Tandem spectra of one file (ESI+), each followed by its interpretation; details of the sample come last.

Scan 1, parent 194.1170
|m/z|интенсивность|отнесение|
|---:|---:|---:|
|83.048|53|C5H7O+|
|92.050|88|C6H6N+|
|94.065|71|C6H8N+|
|96.045|93|C5H6NO+ loss of C6H10O|
|107.073|944|C7H9N+•|
|108.043|93|C6H6NO+ loss of C5H10O|
|108.081|201|C7H10N+ loss of C4H6O2|
|120.082|165||
|122.060|73|C7H8NO+ loss of C4H8O|
|124.038|202||
|132.080|170|C9H10N+ loss of C2H6O2|
|133.075|58||
|133.087|89||
|134.096|256|C9H12N+ loss of C2H4O2|
|135.047|56||
|141.014|63||
|148.075|151|C9H10NO+ loss of C2H6O|
|150.090|110|C9H12NO+ loss of C2H4O|
|152.068|75||
|176.109|59||
|194.117|999|C11H16NO2+ precursor|
Which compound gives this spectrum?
Likely formula C11H15NO2 ([M+H]+, ion C11H16NO2+). Likely class: Pyridines and derivatives. It comes off at 0.3 min.

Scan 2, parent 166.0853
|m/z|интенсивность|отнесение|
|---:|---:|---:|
|84.081|46|C5H10N+ loss of C4H2O2|
|85.052|338||
|93.057|72||
|94.030|36||
|96.046|62||
|106.066|79||
|107.072|454|C7H9N+•|
|108.043|118|C6H6NO+ loss of C3H6O|
|109.051|41||
|109.076|71||
|110.046|290||
|120.080|589|C8H10N+ loss of CH2O2|
|121.087|99||
|122.060|72|C7H8NO+ loss of C2H4O|
|123.067|96||
|127.072|679||
|133.051|48||
|136.038|50||
|138.091|38||
|148.076|81|C9H10NO+ loss of H2O|
|151.063|734|C8H9NO2+•|
|152.067|999||
|164.107|42||
|166.086|383|C9H12NO2+ precursor|
What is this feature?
Likely formula C9H11NO2 ([M+H]+, ion C9H12NO2+). It comes off at 0.3 min.
Chance of each structure for C9H11NO2 [M+H]+: 4-(Dimethylamino)benzoic acid, CN(C)c1ccc(C(=O)O)cc1: 0.21; 4-methyl-6,7-dihydro-1,4-benzoxazin-3-one, CN1C(=O)COC2=CCCC=C21: 0.05; 1-(5-methoxy-2-methyl-4-pyridinyl)ethanone, COc1cnc(C)cc1C(C)=O: 0.04; something else: 0.70

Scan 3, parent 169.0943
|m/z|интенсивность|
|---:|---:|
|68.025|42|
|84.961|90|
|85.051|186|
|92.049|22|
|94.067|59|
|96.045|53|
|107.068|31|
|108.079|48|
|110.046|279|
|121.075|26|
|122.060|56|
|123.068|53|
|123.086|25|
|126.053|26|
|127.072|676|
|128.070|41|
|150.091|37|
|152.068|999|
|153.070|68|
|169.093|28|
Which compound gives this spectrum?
Ion formula probably C4H9N8+. This spectrum alone may not be enough to confirm it. It comes off at 0.3 min.
Chance of each structure for C4H8N8 [M+H]+: 2-(4,6-diamino-1,3,5-triazin-2-yl)guanidine, NC(N)=Nc1nc(N)nc(N)n1: 0.47; something else: 0.53

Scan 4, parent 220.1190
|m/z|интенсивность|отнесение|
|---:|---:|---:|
|72.081|13||
|74.060|17||
|79.017|13||
|84.045|14||
|84.083|17||
|91.055|12||
|94.043|12||
|96.046|12||
|107.072|36||
|119.034|57|C5H3N4+|
|120.077|24||
|121.052|50||
|125.028|12||
|134.097|13||
|136.062|102|C5H6N5+ loss of C5H8O|
|148.061|999|C6H6N5+ loss of C4H8O|
|149.065|83||
|160.061|121|C7H6N5+ loss of C3H8O|
|161.106|12||
|162.072|37||
|176.096|15||
|185.082|38||
|186.086|14||
|192.100|14||
|202.110|30||
|204.061|13||
|204.105|20||
|220.118|327|C10H14N5O+ precursor|
Which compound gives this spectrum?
Tentatively Zeatin, CC(=CCNc1nc[nH]c2ncnc1-2)CO (C10H13N5O, [M+H]+). It comes off at 0.4 min.
Chance of each structure for C10H13N5O [M+H]+: Zeatin, CC(=CCNc1nc[nH]c2ncnc1-2)CO: 0.57; 3-ethyl-1-(7H-purin-6-yl)azetidin-3-ol, CCC1(O)CN(c2ncnc3nc[nH]c23)C1: 0.09; something else: 0.34

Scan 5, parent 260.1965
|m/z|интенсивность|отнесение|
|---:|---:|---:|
|72.081|123|C4H10N+|
|84.081|999|C5H10N+|
|86.098|65||
|109.064|90|C7H9O+|
|126.034|58||
|129.103|166||
|130.085|165|C6H12NO2+|
|141.993|54||
|143.117|74|C7H15N2O+|
|147.113|53|C6H15N2O2+|
|158.093|78||
|166.088|54||
|167.032|52||
|168.065|58||
|229.049|75||
|258.147|95||
Annotation?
[M+H]+ of C12H25N3O3; a weak lead is H-Lys-Leu-OH, CC(C)CC(NC(=O)C(N)CCCCN)C(=O)O or something close to it. A better scan would help confirm this. It comes off at 0.4 min.
Chance of each structure for C12H25N3O3 [M+H]+: H-Lys-Leu-OH, CC(C)CC(NC(=O)C(N)CCCCN)C(=O)O: 0.54; Lysyl-Isoleucine, CCC(C)C(NC(=O)C(N)CCCCN)C(=O)O: 0.04; something else: 0.42

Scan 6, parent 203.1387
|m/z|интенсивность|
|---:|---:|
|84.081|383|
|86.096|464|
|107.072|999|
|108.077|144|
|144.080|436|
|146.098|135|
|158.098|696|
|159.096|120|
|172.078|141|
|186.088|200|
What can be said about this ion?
The ion is C9H19N2O3+. A better scan would help confirm this. It comes off at 0.4 min.

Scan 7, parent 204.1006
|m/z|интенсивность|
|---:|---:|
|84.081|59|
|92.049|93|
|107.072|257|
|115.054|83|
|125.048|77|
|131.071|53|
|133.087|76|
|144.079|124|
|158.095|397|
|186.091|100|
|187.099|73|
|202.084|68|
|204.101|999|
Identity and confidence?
Losses from the precursor: CH2O2 to 158.095, C2H4O2 to 144.079. By mass alone: 92.049 C6H6N+. It comes off at 0.5 min.

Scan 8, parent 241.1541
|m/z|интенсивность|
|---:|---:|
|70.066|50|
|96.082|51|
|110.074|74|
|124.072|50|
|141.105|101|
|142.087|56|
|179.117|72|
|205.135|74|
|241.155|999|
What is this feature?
Ion formula probably C12H21N2O3+. A better scan would help confirm this. It comes off at 0.6 min.

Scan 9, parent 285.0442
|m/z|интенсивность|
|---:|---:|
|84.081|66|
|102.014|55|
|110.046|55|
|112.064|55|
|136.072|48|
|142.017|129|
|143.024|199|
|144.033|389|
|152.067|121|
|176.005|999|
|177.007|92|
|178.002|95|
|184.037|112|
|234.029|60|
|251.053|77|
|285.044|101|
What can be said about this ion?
Tentatively Nc1nc(N)nc(SSc2nc(N)nc(N)n2)n1 (C6H8N10S2, [M+H]+). It comes off at 1.3 min.
Chance of each structure for C6H8N10S2 [M+H]+: Nc1nc(N)nc(SSc2nc(N)nc(N)n2)n1: 0.60; Nc1nc(N=CSSC=Nc2n[nH]c(N)n2)n[nH]1 (in silico): 0.04; something else: 0.36

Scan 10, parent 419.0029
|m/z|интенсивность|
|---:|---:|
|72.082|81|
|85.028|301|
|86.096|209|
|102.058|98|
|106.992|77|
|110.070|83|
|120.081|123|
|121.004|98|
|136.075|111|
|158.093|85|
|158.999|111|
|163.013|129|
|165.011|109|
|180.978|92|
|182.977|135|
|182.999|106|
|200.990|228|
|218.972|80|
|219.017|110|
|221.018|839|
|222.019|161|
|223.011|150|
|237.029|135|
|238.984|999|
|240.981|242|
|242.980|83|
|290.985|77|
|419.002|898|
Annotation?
By mass alone: 136.075 C8H10NO+, 86.096 C5H12N+, 85.028 C4H5O2+. Possible markers: 86.096 (leucine or isoleucine immonium). It comes off at 2.6 min.

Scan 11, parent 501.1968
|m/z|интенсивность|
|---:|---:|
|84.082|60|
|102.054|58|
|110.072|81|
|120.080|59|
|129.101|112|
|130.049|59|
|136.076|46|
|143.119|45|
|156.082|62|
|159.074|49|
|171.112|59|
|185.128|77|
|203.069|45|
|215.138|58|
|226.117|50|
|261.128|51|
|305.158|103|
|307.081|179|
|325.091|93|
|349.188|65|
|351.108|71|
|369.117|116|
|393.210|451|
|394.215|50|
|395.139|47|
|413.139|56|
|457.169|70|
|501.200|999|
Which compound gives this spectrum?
By mass alone: 171.112 C8H15N2O2+, 136.076 C8H10NO+, 102.054 C4H8NO2+. It comes off at 2.7 min.

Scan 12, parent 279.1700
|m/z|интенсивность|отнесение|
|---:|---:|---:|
|84.082|115||
|91.056|29||
|103.053|87|C8H7+|
|110.072|45||
|112.084|29||
|120.081|999|C8H10N+|
|121.085|134||
|124.086|35||
|129.101|66|C6H13N2O+|
|136.073|27||
Best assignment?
[M+H]+ of C15H22N2O3; a weak lead is 2-[[(2S)-2-amino-3-phenylpropanoyl]amino]hexanoic acid, CCCCC(NC(=O)C(N)Cc1ccccc1)C(=O)O or something close to it. Likely class: Carboxylic acids and derivatives. It comes off at 2.8 min.

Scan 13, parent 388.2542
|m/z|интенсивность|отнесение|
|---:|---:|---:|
|70.065|14||
|72.081|17||
|84.081|52||
|86.096|36||
|87.045|37||
|89.060|999|C4H9O2+ from *CCOCCO|
|90.063|55||
|107.069|16||
|110.068|18||
|129.101|66||
|131.072|23||
|133.085|783|C6H13O3+ from *CCOCCOCCO|
|134.088|57||
|136.074|25||
|177.084|11||
|177.111|235|C8H17O4+ from *CCOCCOCCOCCO|
|195.119|17||
|201.122|13||
|209.096|12||
|221.139|22||
|239.142|12||
|258.155|15||
|283.185|21||
|284.175|14||
|327.197|42||
|328.158|12||
|371.228|76||
|372.235|15||
Which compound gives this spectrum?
Likely Octaethylene glycol, OCCOCCOCCOCCOCCOCCOCCOCCO (C16H34O9, [M+NH4]+). It comes off at 2.9 min.
Chance of each structure for C16H34O9 [M+NH4]+: Octaethylene glycol, OCCOCCOCCOCCOCCOCCOCCOCCO: 0.88; something else: 0.12

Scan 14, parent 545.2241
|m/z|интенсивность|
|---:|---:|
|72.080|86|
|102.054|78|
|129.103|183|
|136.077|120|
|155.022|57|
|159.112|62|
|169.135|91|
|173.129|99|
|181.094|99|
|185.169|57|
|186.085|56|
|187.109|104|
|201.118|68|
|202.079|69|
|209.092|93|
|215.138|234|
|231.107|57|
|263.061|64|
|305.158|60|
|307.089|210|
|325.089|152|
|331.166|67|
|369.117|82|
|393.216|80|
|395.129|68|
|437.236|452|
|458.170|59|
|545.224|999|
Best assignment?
By mass alone: 159.112 C7H15N2O2+, 102.054 C4H8NO2+, 72.080 C4H10N+. It comes off at 2.9 min.

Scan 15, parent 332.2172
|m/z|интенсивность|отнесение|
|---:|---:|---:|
|84.046|73||
|84.082|89||
|86.096|703|C5H12N+|
|91.055|50||
|110.072|55||
|120.081|198|C8H10N+|
|128.106|276|C7H14NO+|
|129.100|81||
|132.104|71||
|136.073|107||
|173.128|999|C8H17N2O2+|
|174.130|58||
|201.118|53||
|226.120|53||
|267.110|54||
|288.152|55||
|314.136|48||
What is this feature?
[M+H]+ of C15H29N3O5; a weak lead is Ser-Ile-Leu, CCC(C)C(NC(=O)C(N)CO)C(=O)NC(CC(C)C)C(=O)O or something close to it. It comes off at 3.0 min.
Chance of each structure for C15H29N3O5 [M+H]+: Ser-Ile-Ile, CCC(C)C(NC(=O)C(NC(=O)C(N)CO)C(C)CC)C(=O)O: 0.16; Ser-Ile-Leu, CCC(C)C(NC(=O)C(N)CO)C(=O)NC(CC(C)C)C(=O)O: 0.10; Ser-Leu-Leu, CC(C)CC(NC(=O)C(CC(C)C)NC(=O)C(N)CO)C(=O)O: 0.04; Ser-Leu-Ile, CCC(C)C(NC(=O)C(CC(C)C)NC(=O)C(N)CO)C(=O)O: 0.04; something else: 0.66

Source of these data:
Source: Homo sapiens
Acquired on: maXis
Preparation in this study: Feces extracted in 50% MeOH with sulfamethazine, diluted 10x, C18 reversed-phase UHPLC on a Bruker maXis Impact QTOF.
Treatment: with buffer
Clinical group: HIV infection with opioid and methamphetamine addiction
Extract: 50% methanol
Method: C18 RP-UHPLC, Bruker maXis Impact
Material: feces
Project: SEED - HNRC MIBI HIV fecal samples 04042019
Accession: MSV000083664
